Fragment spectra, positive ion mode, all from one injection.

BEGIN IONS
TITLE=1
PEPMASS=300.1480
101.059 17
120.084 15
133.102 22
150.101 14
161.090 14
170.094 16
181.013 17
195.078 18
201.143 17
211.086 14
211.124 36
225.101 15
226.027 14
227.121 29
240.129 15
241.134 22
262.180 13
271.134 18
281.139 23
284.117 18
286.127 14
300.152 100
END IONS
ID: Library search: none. No formula scored well. Precursor loses C6H12O6 to 120.084. Fragments with one fitting formula: 133.102 C10H13+. Retention time: 4.6 min.

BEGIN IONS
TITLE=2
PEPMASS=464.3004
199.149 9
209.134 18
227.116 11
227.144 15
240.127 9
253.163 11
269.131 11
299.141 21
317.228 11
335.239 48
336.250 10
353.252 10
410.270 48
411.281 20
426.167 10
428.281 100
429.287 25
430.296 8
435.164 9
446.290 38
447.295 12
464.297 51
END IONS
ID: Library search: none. No formula scored well. Precursor loses H2O to 446.290, 2 H2O to 428.281, 3 H2O to 410.270. Retention time: 4.7 min.

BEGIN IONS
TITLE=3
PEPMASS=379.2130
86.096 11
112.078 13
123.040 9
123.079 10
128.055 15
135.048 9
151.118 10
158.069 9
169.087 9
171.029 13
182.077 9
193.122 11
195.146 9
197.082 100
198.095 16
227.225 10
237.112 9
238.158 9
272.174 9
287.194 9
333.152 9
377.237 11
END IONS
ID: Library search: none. No formula scored well. Fragments with one fitting formula: 86.096 C5H12N+. Retention time: 4.7 min.

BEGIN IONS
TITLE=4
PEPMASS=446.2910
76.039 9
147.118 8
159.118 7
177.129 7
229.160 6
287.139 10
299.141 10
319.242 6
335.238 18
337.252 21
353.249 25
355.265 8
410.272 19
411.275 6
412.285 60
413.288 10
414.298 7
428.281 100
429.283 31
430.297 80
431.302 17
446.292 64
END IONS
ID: Tentative composition C26H40NO5+. Retention time: 4.9 min.

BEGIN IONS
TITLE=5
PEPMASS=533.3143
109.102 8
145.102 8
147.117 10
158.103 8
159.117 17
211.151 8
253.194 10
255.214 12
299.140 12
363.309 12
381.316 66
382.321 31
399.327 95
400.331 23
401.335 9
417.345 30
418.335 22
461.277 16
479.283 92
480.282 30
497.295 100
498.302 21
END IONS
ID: [M+H]+ of C27H48O8S; a weak lead is 5b-Cyprinol sulfate, CC(CCCC(CO)COS(=O)(=O)O)C1CCC2C3C(O)CC4CC(O)CCC4(C)C3CC(O)C12C or something close to it. Retention time: 5.1 min.

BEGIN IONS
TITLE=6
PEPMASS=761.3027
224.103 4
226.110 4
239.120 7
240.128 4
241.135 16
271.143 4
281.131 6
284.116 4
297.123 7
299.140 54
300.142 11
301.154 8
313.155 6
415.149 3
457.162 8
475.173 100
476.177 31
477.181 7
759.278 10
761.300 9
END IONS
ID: [M+H]+ of C39H44N4O12; a weak lead is C=CC1=C(C)C(=Cc2[nH]c(Cc3[nH]c(C=C4NC(=O)C(C)=C4C=C)c(C)c3CCC(=O)O)c(CCC(=O)OC3C(O)OC(C(=O)O)C(O)C3O)c2C)NC1=O or something close to it. Class: Tetrapyrroles and derivatives. Retention time: 5.4 min.
Peak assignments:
  239.120 = C15H15N2O+
  241.135 = C15H17N2O+
  281.131 = C17H17N2O2+
  297.123 = C17H17N2O3+
  299.140 = C17H19N2O3+
  313.155 = C18H21N2O3+
  457.162 = C23H25N2O8+
  475.173 = C23H27N2O9+
  761.300 = C39H45N4O12+ (precursor)
Ranked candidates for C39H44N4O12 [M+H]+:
  Bilirubin glucuronide, C=CC1=C(C)C(=Cc2[nH]c(Cc3[nH]c(C=C4NC(=O)C(C)=C4C=C)c(C)c3CCC(=O)O)c(CCC(=O)OC3OC(C(=O)O)C(O)C(O)C3O)c2C)NC1=O 22%
  mono(glucosyluronic acid)bilirubin, C=CC1=C(C)C(=Cc2[nH]c(Cc3[nH]c(C=C4NC(=O)C(C)=C4C=C)c(C)c3CCC(=O)OC3OC(C(=O)O)C(O)C(O)C3O)c(CCC(=O)O)c2C)NC1=O 13%
  C=CC1=C(C)C(=Cc2[nH]c(Cc3[nH]c(C=C4NC(=O)C(C)=C4C=C)c(C)c3CCC(=O)O)c(CCC(=O)OC3C(O)OC(C(=O)O)C(O)C3O)c2C)NC1=O 12%
  C=CC1=C(C)C(=Cc2[nH]c(Cc3[nH]c(C=C4NC(=O)C(C)=C4C=C)c(C)c3CCC(=O)OC3C(O)C(O)OC(C(=O)O)C3O)c(CCC(=O)O)c2C)NC1=O 4%
  C=CC1=C(C)C(=Cc2[nH]c(Cc3[nH]c(C=C4NC(=O)C(C)=C4C=C)c(C)c3CCC(=O)O)c(CCC(=O)OC3C(O)C(O)OC(C(=O)O)C3O)c2C)NC1=O 3%
  something else 46%

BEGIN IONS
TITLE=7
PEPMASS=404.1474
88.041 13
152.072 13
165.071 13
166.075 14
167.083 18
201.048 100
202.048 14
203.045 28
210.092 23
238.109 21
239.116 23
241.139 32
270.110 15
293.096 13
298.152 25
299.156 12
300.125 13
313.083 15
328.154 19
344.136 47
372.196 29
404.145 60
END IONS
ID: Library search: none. No formula scored well. Precursor loses C3H9NO2 to 313.083. Fragments with one fitting formula: 152.072 C8H10NO2+, 88.041 C3H6NO2+. Retention time: 5.4 min.

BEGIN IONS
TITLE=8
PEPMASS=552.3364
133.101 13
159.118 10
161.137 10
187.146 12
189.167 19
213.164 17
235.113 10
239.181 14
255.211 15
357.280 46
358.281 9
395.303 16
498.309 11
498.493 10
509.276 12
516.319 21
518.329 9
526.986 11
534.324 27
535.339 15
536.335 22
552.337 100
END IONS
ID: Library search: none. No formula scored well. Precursor loses 2 H2O to 516.319. Fragments with one fitting formula: 159.118 C12H15+, 133.101 C10H13+. Retention time: 5.4 min.

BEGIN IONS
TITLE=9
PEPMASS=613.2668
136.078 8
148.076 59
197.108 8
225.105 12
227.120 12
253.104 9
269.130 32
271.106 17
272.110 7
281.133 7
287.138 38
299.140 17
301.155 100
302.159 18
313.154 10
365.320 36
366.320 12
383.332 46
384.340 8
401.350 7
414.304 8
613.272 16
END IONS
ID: Tentative composition C34H37N4O7+. Retention time: 5.6 min.
Peak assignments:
  148.076 = C9H10NO+
  197.108 = C13H13N2+
  225.105 = C14H13N2O+
  227.120 = C14H15N2O+
  269.130 = C16H17N2O2+
  271.106 = C10H15N4O5+
  281.133 = C22H17+
  299.140 = C17H19N2O3+
  301.155 = C17H21N2O3+
  613.272 = C34H37N4O7+ (precursor)

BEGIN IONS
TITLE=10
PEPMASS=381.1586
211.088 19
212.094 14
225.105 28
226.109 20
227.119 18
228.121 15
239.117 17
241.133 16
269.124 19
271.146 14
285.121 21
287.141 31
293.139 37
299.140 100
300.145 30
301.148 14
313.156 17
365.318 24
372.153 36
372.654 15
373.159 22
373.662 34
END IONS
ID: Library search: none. No formula scored well. Retention time: 5.7 min.

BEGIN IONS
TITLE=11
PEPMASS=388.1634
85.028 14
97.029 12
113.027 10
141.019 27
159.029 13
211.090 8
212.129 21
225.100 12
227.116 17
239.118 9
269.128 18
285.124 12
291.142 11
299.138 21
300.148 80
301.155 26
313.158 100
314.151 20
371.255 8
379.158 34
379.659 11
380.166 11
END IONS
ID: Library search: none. No formula scored well. Fragments with one fitting formula: 97.029 C5H5O2+, 85.028 C4H5O2+. Retention time: 5.7 min.

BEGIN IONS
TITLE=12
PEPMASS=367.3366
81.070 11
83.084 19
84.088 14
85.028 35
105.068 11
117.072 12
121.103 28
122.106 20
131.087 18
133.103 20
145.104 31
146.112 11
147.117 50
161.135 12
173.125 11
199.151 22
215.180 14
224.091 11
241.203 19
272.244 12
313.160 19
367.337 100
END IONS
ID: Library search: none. No formula scored well. Fragments with one fitting formula: 147.117 C11H15+, 133.103 C10H13+, 131.087 C10H11+, 81.070 C6H9+. Retention time: 5.9 min.

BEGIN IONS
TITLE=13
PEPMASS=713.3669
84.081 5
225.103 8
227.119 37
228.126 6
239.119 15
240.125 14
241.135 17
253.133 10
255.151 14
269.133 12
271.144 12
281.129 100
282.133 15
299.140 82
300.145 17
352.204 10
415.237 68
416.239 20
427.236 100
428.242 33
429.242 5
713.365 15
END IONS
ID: Tentative composition C39H49N6O7+. Retention time: 5.9 min.
Peak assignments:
  84.081 = C5H10N+
  225.103 = C14H13N2O+
  227.119 = C14H15N2O+
  228.126 = C12H14N5+
  239.119 = C15H15N2O+
  241.135 = C15H17N2O+
  255.151 = C16H19N2O+
  269.133 = C21H17+
  281.129 = C17H17N2O2+
  299.140 = C17H19N2O3+
  352.204 = C21H26N3O2+
  415.237 = C22H31N4O4+
  427.236 = C23H31N4O4+
  713.365 = C39H49N6O7+ (precursor)

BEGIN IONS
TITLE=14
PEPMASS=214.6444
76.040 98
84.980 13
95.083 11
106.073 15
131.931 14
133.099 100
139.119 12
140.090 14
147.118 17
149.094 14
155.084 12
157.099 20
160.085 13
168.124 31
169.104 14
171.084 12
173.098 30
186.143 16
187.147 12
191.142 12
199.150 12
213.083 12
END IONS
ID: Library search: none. No formula scored well. Retention time: 6.0 min.

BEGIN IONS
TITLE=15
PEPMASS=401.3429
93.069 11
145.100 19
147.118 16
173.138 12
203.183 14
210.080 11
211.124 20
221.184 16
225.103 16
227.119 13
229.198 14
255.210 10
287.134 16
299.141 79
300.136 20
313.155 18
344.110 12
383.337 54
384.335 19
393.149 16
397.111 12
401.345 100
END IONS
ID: Tentative composition C27H45O2+. Some main peaks are unassigned, so the spectrum may be mixed. Retention time: 6.0 min.

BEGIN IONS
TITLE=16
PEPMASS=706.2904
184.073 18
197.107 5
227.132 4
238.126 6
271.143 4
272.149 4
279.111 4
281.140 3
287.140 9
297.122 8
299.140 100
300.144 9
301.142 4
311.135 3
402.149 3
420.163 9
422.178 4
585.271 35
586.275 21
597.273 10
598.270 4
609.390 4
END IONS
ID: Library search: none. No formula scored well. Retention time: 6.4 min.

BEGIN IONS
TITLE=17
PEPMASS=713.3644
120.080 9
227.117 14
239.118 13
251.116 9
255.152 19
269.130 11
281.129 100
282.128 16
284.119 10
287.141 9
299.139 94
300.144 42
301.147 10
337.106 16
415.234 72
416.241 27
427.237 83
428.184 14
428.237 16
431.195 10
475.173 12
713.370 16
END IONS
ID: Tentative composition C39H49N6O7+. Retention time: 6.5 min.
Peak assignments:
  239.118 = C15H15N2O+
  269.130 = C16H17N2O2+
  282.128 = C21H16N+
  284.119 = C19H14N3+
  287.141 = C16H19N2O3+
  427.237 = C23H31N4O4+
  428.184 = C22H26N3O6+
  431.195 = C21H27N4O6+
  475.173 = C24H23N6O5+
  713.370 = C39H49N6O7+ (precursor)

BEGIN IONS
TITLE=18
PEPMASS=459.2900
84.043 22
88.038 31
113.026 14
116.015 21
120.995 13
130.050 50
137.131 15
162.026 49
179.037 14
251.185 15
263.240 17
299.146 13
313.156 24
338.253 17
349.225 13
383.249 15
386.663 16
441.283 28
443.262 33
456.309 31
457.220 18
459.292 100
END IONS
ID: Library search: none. No formula scored well. Fragments with one fitting formula: 130.050 C5H8NO3+. Retention time: 6.7 min.

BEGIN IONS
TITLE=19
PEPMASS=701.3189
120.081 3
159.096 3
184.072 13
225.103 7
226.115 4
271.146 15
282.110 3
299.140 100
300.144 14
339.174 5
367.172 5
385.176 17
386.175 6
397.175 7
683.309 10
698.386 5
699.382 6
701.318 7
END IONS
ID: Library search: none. Formula candidates: C38H45N4O9+ (score 0.14, explains 85%). Precursor loses H2O to 683.309. Retention time: 6.7 min.

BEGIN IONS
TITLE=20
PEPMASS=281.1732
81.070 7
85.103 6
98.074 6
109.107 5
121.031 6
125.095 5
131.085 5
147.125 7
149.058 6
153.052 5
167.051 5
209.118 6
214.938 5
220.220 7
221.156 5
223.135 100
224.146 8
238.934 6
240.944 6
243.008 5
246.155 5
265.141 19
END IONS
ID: Tentative composition C14H26NaO4+. Some main peaks are unassigned, so the spectrum may be mixed. Retention time: 6.8 min.

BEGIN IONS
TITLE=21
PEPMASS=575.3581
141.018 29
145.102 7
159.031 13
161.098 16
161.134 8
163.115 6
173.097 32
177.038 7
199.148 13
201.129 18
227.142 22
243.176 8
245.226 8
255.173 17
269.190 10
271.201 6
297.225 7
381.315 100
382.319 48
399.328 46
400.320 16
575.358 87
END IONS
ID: Tentative composition C33H51O8+. Class: Steroids and steroid derivatives. Retention time: 6.9 min.
Peak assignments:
  145.102 = C11H13+
  161.134 = C12H17+
  173.097 = C12H13O+
  199.148 = C15H19+
  201.129 = C14H17O+
  243.176 = C17H23O+
  245.226 = C18H29+
  269.190 = C19H25O+
  381.315 = C27H41O+
  399.328 = C27H43O2+
  575.358 = C33H51O8+ (precursor)

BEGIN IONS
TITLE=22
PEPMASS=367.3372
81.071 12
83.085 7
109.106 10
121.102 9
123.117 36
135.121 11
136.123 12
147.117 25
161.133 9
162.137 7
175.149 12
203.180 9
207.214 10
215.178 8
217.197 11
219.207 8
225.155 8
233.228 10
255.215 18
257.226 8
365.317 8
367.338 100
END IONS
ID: Tentative composition C27H43+. Retention time: 7.0 min.

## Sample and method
Organism or sample type: Homo sapiens
MS platform: maXis 4G
Preparation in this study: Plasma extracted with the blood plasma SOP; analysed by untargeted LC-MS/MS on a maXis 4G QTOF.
Sample: clinical group: liver cirrhosis; material: blood plasma
Dataset: Nobel twin study blood plasma
MassIVE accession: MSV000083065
